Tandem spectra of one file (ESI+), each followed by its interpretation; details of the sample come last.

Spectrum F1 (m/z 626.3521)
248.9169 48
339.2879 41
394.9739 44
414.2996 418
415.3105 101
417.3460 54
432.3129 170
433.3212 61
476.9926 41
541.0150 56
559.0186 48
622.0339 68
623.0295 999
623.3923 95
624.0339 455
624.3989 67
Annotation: Ion C32H52NO11+, likely [M+H]+ of C32H51NO11; structure open. Much of the strong signal is not assigned to this ion. Eluted at 204 s.

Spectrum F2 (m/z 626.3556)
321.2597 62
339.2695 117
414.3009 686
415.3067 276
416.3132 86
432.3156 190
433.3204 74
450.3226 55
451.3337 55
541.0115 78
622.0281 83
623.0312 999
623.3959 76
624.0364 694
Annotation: Ion C32H52NO11+, likely [M+H]+ of C32H51NO11; structure open. Much of the strong signal is not assigned to this ion. Eluted at 205 s.

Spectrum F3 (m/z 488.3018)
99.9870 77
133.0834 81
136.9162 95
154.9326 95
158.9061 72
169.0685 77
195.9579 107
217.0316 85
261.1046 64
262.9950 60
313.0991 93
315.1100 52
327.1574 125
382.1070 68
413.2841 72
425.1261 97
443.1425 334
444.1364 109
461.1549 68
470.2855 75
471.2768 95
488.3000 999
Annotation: Ion formula probably C26H43NNaO6+. This scan alone may not settle the call. Eluted at 206 s.

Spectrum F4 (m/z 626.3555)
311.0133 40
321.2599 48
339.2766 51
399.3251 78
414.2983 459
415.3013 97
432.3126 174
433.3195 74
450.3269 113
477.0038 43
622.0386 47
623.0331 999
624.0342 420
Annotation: Ion C32H52NO11+, likely [M+H]+ of C32H51NO11; structure open. Much of the strong signal is not assigned to this ion. Eluted at 207 s.

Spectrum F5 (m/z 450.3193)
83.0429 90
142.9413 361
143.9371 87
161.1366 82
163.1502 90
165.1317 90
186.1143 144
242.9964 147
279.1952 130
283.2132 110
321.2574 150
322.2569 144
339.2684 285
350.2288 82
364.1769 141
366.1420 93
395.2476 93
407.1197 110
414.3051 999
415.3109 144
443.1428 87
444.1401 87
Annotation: Ion C26H44NO5+, likely [M+H]+ of C26H43NO5; structure open. Eluted at 207 s.
Peaks:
- 186.1143 = C9H16NO3+
- 279.1952 = C17H27O3+ loss of C9H17NO2
- 321.2574 = C24H33+ loss of C2H11NO5
- 322.2569 = C16H36NO5+ loss of C10H8
- 339.2684 = C24H35O+ loss of C2H9NO4
- 350.2288 = C20H32NO4+ loss of C6H12O
- 414.3051 = C26H40NO3+ loss of 2 H2O
Ranked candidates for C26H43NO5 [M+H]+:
- glycodeoxycholic acid, CC(CCC(=O)NCC(=O)O)C1CCC2C3CCC4CC(O)CCC4(C)C3CC(O)C12C 0.30
- Glycohyodeoxycholic acid, CC(CCC(=O)NCC(=O)O)C1CCC2C3CC(O)C4CC(O)CCC4(C)C3CCC12C 0.07
- other 0.63

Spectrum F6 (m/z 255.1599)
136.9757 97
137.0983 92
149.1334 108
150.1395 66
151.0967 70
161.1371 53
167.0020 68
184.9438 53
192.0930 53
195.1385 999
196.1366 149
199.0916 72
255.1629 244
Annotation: Ion formula probably C12H24NaO4+. This scan alone may not settle the call. Eluted at 219 s.
Peaks:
- 149.1334 = C11H17+ loss of CH7NaO4
- 151.0967 = C6H15O4+ loss of C6H9Na
- 195.1385 = C12H19O2+ loss of H5NaO2

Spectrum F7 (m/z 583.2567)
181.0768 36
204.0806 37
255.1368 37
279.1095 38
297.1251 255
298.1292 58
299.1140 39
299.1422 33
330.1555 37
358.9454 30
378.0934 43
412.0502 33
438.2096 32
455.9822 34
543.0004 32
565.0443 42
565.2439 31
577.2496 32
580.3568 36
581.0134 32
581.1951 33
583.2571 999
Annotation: Ion formula probably C33H35N4O6+. Eluted at 221 s.
Peaks:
- 181.0768 = C12H9N2+
- 204.0806 = C15H10N+
- 279.1095 = C12H15N4O4+
- 299.1140 = C15H15N4O3+
- 378.0934 = C21H16NO6+
- 565.2439 = C33H33N4O5+ loss of H2O
- 583.2571 = C33H35N4O6+ precursor

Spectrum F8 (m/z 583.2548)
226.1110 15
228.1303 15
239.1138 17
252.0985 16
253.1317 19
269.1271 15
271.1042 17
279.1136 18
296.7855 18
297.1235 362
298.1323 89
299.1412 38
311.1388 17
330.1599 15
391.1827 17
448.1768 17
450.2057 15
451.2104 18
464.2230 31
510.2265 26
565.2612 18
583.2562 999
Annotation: Ion C33H35N4O6+, likely [M+H]+ of C33H34N4O6; structure open. Eluted at 222 s.
Peaks:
- 239.1138 = C10H15N4O3+
- 252.0985 = C11H14N3O4+
- 271.1042 = C10H15N4O5+
- 297.1235 = C17H17N2O3+
- 298.1323 = C20H16N3+
- 311.1388 = C18H19N2O3+
- 330.1599 = C21H20N3O+
- 510.2265 = C32H32NO5+ loss of CH3N3O
- 583.2562 = C33H35N4O6+ precursor
Ranked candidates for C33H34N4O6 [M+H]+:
- C=CC1=C(C)C(=O)NC1=Cc1[nH]c(Cc2[nH]c3c(c2CCC(=O)O)C(C)C2=C(C=C)C(=O)NC2=C3)c(CCC(=O)O)c1C 0.15
- other 0.85

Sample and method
Organism or sample type: Homo sapiens
MS platform: maXis
Preparation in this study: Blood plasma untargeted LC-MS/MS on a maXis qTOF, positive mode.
Clinical group: before antibiotics
Treatment: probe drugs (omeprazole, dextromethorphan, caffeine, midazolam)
Method: LC-MS/MS positive mode maXis
Material: blood plasma
Time: 005 min after dosing
Title: INN - Drug Metabolism Blood
